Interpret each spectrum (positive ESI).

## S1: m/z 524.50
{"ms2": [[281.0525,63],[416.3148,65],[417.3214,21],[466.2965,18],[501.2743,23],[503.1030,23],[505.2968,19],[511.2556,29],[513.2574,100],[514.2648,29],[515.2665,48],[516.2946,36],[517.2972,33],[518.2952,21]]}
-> Likely siloxane background ion. This scan alone may not settle the call. (p = 0.93). RT = 14.9 min

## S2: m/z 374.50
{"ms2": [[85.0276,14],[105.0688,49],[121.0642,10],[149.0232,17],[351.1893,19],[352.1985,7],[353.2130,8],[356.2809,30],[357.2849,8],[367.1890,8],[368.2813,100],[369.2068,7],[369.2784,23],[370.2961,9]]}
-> Likely siloxane background ion. This scan alone may not settle the call. (p = 0.93). RT = 14.9 min

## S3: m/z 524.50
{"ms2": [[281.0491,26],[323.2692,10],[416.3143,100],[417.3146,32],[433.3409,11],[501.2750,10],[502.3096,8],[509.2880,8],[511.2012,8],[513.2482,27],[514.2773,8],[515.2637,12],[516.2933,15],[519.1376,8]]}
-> Likely siloxane background ion. This scan alone may not settle the call. (p = 0.93). RT = 14.9 min

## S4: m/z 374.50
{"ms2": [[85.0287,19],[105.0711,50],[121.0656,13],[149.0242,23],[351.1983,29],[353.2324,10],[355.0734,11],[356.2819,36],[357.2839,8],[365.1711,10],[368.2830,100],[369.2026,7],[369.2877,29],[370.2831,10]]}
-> Likely siloxane background ion. This scan alone may not settle the call. (p = 0.93). RT = 14.9 min

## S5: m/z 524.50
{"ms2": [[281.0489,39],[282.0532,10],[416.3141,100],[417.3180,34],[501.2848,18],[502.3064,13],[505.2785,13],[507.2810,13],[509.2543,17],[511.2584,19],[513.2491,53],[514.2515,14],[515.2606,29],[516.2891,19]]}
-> Likely siloxane background ion. This scan alone may not settle the call. (p = 0.93). RT = 14.9 min

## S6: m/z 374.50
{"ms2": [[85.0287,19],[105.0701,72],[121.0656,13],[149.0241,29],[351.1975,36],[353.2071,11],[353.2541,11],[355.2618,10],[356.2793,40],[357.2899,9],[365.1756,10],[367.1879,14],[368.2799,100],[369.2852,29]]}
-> Likely siloxane background ion. This scan alone may not settle the call. (p = 0.93). RT = 14.9 min

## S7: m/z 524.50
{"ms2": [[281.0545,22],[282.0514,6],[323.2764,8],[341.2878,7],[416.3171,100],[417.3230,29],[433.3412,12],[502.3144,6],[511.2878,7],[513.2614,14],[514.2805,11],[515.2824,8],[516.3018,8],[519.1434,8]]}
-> Likely siloxane background ion. This scan alone may not settle the call. (p = 0.93). RT = 14.9 min

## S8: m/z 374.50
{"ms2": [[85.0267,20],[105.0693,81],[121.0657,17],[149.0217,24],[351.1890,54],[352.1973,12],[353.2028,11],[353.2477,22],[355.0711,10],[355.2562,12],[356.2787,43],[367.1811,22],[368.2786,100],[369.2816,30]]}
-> Likely siloxane background ion. This scan alone may not settle the call. (p = 0.93). RT = 14.9 min

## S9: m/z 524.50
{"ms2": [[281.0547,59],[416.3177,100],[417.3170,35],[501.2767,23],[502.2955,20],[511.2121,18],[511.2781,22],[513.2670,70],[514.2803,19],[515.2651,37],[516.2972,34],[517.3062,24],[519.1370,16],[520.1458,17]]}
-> Likely siloxane background ion. This scan alone may not settle the call. (p = 0.93). RT = 14.9 min

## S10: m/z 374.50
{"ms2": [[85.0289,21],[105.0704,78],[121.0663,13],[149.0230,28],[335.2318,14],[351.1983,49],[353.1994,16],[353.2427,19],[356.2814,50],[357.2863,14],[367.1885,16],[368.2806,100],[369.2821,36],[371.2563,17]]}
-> Likely siloxane background ion. This scan alone may not settle the call. (p = 0.93). RT = 14.9 min

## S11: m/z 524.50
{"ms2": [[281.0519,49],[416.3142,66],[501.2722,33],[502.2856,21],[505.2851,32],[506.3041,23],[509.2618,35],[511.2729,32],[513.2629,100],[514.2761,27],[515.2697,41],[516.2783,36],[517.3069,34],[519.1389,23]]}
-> Likely siloxane background ion. This scan alone may not settle the call. (p = 0.93). RT = 14.9 min

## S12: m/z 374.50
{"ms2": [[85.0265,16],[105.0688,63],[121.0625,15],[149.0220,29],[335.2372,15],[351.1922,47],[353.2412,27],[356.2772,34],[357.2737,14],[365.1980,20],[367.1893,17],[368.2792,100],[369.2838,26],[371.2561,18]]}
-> Likely siloxane background ion. This scan alone may not settle the call. (p = 0.93). RT = 14.9 min

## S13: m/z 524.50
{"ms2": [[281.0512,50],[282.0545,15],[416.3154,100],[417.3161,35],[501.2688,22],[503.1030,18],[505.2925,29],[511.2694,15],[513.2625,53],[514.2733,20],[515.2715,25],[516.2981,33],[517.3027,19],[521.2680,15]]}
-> Likely siloxane background ion. This scan alone may not settle the call. (p = 0.93). RT = 14.9 min

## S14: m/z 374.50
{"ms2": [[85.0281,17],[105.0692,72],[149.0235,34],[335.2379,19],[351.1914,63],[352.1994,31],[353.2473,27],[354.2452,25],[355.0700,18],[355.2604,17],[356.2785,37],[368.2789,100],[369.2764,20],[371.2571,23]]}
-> Likely siloxane background ion. This scan alone may not settle the call. (p = 0.93). RT = 14.9 min

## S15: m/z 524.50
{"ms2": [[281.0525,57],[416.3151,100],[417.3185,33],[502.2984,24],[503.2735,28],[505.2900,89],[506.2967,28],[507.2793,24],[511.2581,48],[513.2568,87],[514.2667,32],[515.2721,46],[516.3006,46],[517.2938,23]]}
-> Likely siloxane background ion. This scan alone may not settle the call. (p = 0.93). RT = 14.9 min

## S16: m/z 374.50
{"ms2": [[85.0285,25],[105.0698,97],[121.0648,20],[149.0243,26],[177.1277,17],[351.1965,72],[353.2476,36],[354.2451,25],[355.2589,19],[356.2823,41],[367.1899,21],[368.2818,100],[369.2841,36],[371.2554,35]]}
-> Likely siloxane background ion. This scan alone may not settle the call. (p = 0.93). RT = 14.9 min

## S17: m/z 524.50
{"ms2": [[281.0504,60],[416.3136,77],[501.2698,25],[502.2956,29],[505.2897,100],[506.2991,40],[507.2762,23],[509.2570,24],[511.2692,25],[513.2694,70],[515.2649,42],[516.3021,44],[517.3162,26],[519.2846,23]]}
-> Likely siloxane background ion. This scan alone may not settle the call. (p = 0.93). RT = 14.9 min

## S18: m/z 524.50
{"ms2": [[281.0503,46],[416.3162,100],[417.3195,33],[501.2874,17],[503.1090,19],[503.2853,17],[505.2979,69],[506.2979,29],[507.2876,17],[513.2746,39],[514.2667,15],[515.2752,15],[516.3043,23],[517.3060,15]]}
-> Likely siloxane background ion. This scan alone may not settle the call. (p = 0.93). RT = 15.0 min

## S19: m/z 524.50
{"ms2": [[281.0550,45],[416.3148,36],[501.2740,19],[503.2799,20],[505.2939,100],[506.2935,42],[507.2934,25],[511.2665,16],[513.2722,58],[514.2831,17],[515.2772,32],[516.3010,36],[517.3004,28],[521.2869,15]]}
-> Likely siloxane background ion. This scan alone may not settle the call. (p = 0.93). RT = 15.0 min

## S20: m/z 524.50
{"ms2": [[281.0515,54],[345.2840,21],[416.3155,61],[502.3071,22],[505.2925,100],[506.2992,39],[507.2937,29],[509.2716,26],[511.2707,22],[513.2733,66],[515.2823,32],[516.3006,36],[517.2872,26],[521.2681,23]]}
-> Likely siloxane background ion. This scan alone may not settle the call. (p = 0.93). RT = 15.0 min

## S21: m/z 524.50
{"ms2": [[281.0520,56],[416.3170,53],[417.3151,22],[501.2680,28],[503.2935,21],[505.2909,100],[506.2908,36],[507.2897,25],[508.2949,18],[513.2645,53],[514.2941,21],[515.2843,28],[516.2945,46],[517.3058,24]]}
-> Likely siloxane background ion. This scan alone may not settle the call. (p = 0.93). RT = 15.0 min

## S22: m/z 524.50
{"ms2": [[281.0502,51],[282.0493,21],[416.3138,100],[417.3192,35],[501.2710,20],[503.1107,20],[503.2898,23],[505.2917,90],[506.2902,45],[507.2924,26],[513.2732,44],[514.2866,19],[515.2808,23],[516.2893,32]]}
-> Likely siloxane background ion. This scan alone may not settle the call. (p = 0.93). RT = 15.0 min

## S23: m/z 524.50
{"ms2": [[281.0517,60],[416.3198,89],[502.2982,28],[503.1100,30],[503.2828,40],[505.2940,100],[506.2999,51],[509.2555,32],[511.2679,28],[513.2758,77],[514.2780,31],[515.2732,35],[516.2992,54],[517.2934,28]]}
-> Likely siloxane background ion. This scan alone may not settle the call. (p = 0.93). RT = 15.0 min

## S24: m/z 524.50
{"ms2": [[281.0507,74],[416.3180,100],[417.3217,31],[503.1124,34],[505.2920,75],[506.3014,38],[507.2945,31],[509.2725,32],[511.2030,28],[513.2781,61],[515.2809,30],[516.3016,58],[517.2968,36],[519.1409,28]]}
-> Likely siloxane background ion. This scan alone may not settle the call. (p = 0.93). RT = 15.0 min

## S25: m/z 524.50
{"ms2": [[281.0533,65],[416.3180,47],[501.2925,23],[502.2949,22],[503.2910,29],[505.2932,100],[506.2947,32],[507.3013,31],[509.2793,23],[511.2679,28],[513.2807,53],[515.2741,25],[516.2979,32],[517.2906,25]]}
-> Likely siloxane background ion. This scan alone may not settle the call. (p = 0.93). RT = 15.0 min

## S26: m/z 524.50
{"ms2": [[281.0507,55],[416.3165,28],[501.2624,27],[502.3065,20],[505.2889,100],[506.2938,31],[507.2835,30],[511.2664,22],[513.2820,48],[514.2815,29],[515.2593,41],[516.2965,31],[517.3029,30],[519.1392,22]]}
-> Likely siloxane background ion. This scan alone may not settle the call. (p = 0.93). RT = 15.1 min

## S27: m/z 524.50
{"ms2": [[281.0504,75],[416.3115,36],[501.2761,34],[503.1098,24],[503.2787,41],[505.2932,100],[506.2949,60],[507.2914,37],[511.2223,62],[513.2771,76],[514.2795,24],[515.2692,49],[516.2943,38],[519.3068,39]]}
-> Likely siloxane background ion. This scan alone may not settle the call. (p = 0.93). RT = 15.1 min

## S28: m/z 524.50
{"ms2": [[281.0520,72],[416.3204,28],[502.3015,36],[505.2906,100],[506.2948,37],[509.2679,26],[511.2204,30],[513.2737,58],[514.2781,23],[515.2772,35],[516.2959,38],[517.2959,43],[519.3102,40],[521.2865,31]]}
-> Likely siloxane background ion. This scan alone may not settle the call. (p = 0.93). RT = 15.1 min

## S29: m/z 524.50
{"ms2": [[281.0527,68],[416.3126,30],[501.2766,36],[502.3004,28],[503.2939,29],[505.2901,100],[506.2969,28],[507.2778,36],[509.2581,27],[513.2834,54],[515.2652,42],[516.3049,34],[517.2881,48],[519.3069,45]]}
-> Likely siloxane background ion. This scan alone may not settle the call. (p = 0.93). RT = 15.1 min

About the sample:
Organism or sample type: Homo sapiens
Mass spectrometer: TripleTOF 5600+
Study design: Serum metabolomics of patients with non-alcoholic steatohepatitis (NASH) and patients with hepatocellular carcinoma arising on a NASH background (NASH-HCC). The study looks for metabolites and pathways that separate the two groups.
Sample: clinical group: NASH with hepatocellular carcinoma; material: serum; method: SWATH positive mode
Data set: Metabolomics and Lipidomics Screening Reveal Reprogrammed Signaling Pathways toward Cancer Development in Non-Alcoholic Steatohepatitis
Tags: NASH, HCC, Cancer, Metabolomics
MassIVE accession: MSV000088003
